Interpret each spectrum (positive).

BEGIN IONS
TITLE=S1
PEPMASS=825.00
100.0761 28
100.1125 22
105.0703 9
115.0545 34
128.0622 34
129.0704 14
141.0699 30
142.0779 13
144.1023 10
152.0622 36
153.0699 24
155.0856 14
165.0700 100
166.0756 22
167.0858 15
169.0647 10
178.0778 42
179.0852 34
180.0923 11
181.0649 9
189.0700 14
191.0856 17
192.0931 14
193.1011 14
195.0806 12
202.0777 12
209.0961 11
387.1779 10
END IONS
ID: Fragments with one fitting formula: 155.0856 C12H11+, 144.1023 C7H14NO2+, 141.0699 C11H9+, 129.0704 C10H9+, 115.0545 C9H7+, 105.0703 C8H9+, 100.1125 C6H14N+, 100.0761 C5H10NO+. Formula: undetermined. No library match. RT = 123 s

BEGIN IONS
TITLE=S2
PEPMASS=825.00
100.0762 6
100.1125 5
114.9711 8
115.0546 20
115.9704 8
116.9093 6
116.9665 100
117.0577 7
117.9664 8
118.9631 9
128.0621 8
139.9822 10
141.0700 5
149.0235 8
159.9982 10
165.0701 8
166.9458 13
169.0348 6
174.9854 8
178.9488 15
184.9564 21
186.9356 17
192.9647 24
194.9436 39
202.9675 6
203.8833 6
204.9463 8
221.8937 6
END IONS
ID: Fragments with one fitting formula: 141.0700 C11H9+, 115.0546 C9H7+, 100.1125 C6H14N+, 100.0762 C5H10NO+. Formula: undetermined. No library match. RT = 127 s

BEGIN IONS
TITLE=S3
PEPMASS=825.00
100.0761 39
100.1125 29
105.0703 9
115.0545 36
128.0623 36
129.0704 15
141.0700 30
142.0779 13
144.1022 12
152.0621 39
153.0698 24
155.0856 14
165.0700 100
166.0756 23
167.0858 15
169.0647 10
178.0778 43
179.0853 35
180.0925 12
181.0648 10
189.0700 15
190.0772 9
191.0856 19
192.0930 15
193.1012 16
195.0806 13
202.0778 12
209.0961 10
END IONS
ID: Fragments with one fitting formula: 155.0856 C12H11+, 144.1022 C7H14NO2+, 141.0700 C11H9+, 129.0704 C10H9+, 115.0545 C9H7+, 105.0703 C8H9+, 100.1125 C6H14N+, 100.0761 C5H10NO+. Formula: undetermined. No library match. RT = 123 s

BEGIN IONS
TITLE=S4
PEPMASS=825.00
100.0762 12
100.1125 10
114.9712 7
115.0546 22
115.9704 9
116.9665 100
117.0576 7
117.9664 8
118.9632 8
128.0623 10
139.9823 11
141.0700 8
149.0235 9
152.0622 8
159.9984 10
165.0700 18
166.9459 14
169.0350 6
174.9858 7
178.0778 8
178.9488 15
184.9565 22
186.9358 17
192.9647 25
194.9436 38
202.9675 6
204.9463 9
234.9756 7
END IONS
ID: Fragments with one fitting formula: 141.0700 C11H9+, 115.0546 C9H7+, 100.1125 C6H14N+, 100.0762 C5H10NO+. Formula: undetermined. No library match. RT = 126 s

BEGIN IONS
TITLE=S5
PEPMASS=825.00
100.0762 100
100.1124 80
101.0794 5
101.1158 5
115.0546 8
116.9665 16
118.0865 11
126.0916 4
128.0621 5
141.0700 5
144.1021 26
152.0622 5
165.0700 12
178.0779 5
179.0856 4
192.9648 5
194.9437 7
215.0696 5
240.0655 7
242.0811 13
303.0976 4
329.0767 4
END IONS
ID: Fragments with one fitting formula: 144.1021 C7H14NO2+, 141.0700 C11H9+, 118.0865 C5H12NO2+, 115.0546 C9H7+, 100.1124 C6H14N+, 100.0762 C5H10NO+. Formula: undetermined. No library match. RT = 121 s

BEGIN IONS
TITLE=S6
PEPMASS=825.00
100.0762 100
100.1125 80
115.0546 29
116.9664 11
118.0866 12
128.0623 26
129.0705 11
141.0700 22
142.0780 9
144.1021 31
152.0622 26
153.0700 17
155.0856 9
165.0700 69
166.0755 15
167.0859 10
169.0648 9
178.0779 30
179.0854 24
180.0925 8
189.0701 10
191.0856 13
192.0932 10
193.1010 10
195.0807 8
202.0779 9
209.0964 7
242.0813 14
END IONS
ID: Fragments with one fitting formula: 155.0856 C12H11+, 144.1021 C7H14NO2+, 141.0700 C11H9+, 129.0705 C10H9+, 118.0866 C5H12NO2+, 115.0546 C9H7+, 100.1125 C6H14N+, 100.0762 C5H10NO+. Formula: undetermined. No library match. RT = 122 s

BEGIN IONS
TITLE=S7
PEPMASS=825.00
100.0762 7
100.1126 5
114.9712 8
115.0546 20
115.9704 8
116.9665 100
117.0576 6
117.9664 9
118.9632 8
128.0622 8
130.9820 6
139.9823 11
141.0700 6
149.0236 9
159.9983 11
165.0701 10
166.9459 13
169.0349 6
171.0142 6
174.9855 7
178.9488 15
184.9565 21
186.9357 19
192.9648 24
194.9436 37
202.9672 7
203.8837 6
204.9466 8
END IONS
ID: Fragments with one fitting formula: 141.0700 C11H9+, 115.0546 C9H7+, 100.1126 C6H14N+, 100.0762 C5H10NO+. Formula: undetermined. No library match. RT = 127 s

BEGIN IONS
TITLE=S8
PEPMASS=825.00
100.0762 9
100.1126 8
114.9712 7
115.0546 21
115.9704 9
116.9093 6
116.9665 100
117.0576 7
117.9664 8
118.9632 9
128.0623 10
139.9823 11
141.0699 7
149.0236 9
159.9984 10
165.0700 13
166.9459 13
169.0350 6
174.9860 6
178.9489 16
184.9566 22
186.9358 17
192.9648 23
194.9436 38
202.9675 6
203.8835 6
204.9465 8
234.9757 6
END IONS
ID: Fragments with one fitting formula: 141.0699 C11H9+, 115.0546 C9H7+, 100.1126 C6H14N+, 100.0762 C5H10NO+. Formula: undetermined. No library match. RT = 126 s

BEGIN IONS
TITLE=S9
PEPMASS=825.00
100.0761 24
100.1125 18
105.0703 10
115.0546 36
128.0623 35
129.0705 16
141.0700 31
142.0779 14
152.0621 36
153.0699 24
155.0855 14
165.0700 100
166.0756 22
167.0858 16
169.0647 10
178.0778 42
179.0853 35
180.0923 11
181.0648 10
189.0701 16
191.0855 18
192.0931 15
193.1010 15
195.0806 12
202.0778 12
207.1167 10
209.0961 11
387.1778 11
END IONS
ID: Fragments with one fitting formula: 155.0855 C12H11+, 141.0700 C11H9+, 129.0705 C10H9+, 115.0546 C9H7+, 105.0703 C8H9+, 100.1125 C6H14N+, 100.0761 C5H10NO+. Formula: undetermined. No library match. RT = 123 s

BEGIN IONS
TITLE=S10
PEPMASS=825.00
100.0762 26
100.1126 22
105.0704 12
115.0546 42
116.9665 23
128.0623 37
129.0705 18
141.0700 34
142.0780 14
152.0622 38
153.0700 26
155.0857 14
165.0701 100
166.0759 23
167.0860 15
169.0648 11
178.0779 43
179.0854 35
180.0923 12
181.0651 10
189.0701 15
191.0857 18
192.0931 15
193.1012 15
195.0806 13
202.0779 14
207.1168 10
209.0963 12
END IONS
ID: Fragments with one fitting formula: 155.0857 C12H11+, 141.0700 C11H9+, 129.0705 C10H9+, 115.0546 C9H7+, 105.0704 C8H9+, 100.1126 C6H14N+, 100.0762 C5H10NO+. Formula: undetermined. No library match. RT = 124 s

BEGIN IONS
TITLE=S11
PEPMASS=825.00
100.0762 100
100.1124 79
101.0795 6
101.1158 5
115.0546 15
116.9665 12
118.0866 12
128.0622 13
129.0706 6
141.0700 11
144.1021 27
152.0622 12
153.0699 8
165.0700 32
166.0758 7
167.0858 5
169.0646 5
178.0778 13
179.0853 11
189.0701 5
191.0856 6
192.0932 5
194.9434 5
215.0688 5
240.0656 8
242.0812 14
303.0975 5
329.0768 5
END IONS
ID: Fragments with one fitting formula: 144.1021 C7H14NO2+, 141.0700 C11H9+, 129.0706 C10H9+, 118.0866 C5H12NO2+, 115.0546 C9H7+, 100.1124 C6H14N+, 100.0762 C5H10NO+. Formula: undetermined. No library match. RT = 121 s

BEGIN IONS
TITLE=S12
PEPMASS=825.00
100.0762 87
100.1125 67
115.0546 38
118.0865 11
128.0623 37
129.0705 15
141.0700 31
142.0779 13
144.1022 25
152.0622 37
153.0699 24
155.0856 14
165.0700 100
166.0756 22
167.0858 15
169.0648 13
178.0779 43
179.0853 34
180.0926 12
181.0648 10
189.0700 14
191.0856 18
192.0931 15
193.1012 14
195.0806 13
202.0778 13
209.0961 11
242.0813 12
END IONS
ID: Fragments with one fitting formula: 155.0856 C12H11+, 144.1022 C7H14NO2+, 141.0700 C11H9+, 129.0705 C10H9+, 118.0865 C5H12NO2+, 115.0546 C9H7+, 100.1125 C6H14N+, 100.0762 C5H10NO+. Formula: undetermined. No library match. RT = 122 s

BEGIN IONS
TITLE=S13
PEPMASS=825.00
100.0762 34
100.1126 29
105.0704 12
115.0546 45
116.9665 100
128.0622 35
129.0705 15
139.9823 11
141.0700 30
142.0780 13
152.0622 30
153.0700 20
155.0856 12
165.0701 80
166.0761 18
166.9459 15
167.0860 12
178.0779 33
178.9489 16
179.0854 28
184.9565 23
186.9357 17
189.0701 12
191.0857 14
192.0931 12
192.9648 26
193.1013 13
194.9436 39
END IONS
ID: Fragments with one fitting formula: 155.0856 C12H11+, 141.0700 C11H9+, 129.0705 C10H9+, 115.0546 C9H7+, 105.0704 C8H9+, 100.1126 C6H14N+, 100.0762 C5H10NO+. Formula: undetermined. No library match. RT = 125 s

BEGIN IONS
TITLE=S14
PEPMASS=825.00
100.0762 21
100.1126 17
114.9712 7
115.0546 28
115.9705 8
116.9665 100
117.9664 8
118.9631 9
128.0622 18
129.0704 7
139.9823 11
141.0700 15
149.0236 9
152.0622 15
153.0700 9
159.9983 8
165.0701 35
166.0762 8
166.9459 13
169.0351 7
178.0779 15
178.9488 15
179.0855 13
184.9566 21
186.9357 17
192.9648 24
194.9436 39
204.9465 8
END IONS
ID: Fragments with one fitting formula: 141.0700 C11H9+, 129.0704 C10H9+, 115.0546 C9H7+, 100.1126 C6H14N+, 100.0762 C5H10NO+. Formula: undetermined. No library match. RT = 125 s

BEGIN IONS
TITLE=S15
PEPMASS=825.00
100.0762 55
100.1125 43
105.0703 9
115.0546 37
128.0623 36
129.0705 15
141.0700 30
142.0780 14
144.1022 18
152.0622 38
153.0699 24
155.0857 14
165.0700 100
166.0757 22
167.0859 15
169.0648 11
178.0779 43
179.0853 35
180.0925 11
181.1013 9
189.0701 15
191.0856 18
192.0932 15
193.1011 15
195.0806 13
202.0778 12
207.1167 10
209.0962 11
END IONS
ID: Fragments with one fitting formula: 155.0857 C12H11+, 144.1022 C7H14NO2+, 141.0700 C11H9+, 129.0705 C10H9+, 115.0546 C9H7+, 105.0703 C8H9+, 100.1125 C6H14N+, 100.0762 C5H10NO+. Formula: undetermined. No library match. RT = 122 s

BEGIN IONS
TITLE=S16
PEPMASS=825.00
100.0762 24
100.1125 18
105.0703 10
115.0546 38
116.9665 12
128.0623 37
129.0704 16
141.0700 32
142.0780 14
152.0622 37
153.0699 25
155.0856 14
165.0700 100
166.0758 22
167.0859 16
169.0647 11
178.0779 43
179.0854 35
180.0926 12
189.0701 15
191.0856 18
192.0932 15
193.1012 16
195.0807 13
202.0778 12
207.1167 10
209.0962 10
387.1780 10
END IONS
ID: Fragments with one fitting formula: 155.0856 C12H11+, 141.0700 C11H9+, 129.0704 C10H9+, 115.0546 C9H7+, 105.0703 C8H9+, 100.1125 C6H14N+, 100.0762 C5H10NO+. Formula: undetermined. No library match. RT = 124 s

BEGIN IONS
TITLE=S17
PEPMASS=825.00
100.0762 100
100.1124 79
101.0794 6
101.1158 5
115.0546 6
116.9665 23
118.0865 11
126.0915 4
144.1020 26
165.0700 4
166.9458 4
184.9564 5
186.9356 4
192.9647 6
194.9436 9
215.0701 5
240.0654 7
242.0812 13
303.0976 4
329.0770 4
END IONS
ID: Fragments with one fitting formula: 144.1020 C7H14NO2+, 118.0865 C5H12NO2+, 115.0546 C9H7+, 100.1124 C6H14N+, 100.0762 C5H10NO+. Formula: undetermined. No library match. RT = 121 s

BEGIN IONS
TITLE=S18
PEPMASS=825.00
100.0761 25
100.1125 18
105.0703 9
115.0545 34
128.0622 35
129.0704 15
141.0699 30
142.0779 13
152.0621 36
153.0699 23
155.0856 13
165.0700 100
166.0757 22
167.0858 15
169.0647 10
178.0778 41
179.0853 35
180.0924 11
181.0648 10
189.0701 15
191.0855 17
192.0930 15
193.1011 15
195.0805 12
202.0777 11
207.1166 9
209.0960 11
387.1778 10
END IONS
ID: Fragments with one fitting formula: 155.0856 C12H11+, 141.0699 C11H9+, 129.0704 C10H9+, 115.0545 C9H7+, 105.0703 C8H9+, 100.1125 C6H14N+, 100.0761 C5H10NO+. Formula: undetermined. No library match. RT = 123 s

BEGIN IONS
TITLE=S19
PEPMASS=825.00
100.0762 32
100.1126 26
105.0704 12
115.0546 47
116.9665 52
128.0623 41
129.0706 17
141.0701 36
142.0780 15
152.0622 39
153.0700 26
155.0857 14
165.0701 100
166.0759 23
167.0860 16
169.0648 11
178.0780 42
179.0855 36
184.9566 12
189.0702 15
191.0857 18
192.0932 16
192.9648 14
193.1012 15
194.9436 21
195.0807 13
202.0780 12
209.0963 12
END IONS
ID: Fragments with one fitting formula: 155.0857 C12H11+, 141.0701 C11H9+, 129.0706 C10H9+, 115.0546 C9H7+, 105.0704 C8H9+, 100.1126 C6H14N+, 100.0762 C5H10NO+. Formula: undetermined. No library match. RT = 124 s

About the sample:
Instrument: Q Exactive HF
Preparation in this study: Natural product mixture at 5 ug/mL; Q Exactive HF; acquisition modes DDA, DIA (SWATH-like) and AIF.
This injection: dose: 5 ug/mL; method: all-ion fragmentation (AIF), Q Exactive HF; material: mixture of natural product standards; run type: standard
Project: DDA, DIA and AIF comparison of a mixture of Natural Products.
Keywords: DDA MS/MS, DIA, AIF, Natural Products
Accession: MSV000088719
